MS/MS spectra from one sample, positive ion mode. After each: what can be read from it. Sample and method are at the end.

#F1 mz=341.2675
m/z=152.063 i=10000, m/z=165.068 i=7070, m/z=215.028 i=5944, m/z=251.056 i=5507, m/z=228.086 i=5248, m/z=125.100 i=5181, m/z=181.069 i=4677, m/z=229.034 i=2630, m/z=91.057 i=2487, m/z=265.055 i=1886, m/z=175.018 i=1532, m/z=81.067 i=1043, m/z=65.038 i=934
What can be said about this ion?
Best ion formula, uncertain: C20H37O4+. This ion alone may not settle the call. Some main peaks are unassigned, so the spectrum may be mixed. Eluted at 28.6 min.

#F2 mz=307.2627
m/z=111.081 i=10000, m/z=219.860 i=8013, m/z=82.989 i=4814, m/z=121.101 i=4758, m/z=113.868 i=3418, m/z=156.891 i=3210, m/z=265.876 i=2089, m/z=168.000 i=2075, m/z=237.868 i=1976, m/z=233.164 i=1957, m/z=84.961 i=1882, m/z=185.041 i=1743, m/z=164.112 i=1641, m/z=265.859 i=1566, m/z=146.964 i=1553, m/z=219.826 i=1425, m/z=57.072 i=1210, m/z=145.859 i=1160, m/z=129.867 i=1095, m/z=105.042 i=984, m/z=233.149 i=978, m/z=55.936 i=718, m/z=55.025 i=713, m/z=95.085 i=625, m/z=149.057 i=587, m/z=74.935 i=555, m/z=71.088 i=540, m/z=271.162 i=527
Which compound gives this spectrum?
Best ion formula, uncertain: C20H35O2+. Some main peaks are unassigned, so the spectrum may be mixed. Eluted at 28.9 min.

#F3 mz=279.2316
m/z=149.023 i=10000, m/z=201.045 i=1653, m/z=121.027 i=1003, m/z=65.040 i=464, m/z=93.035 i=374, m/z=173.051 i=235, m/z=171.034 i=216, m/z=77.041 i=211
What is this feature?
Best ion formula, uncertain: C18H31O2+. This spectrum alone may not be enough to confirm it. Some main peaks are unassigned, so the spectrum may be mixed. Eluted at 29.2 min.

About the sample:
Source given for the study: vinegar
Acquired on: Agilent 5977B,  TripleTOF5600
Material: commercial vinegar
Title: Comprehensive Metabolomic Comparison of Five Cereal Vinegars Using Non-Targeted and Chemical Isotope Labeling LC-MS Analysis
Keywords: GC-MS, LC-MS
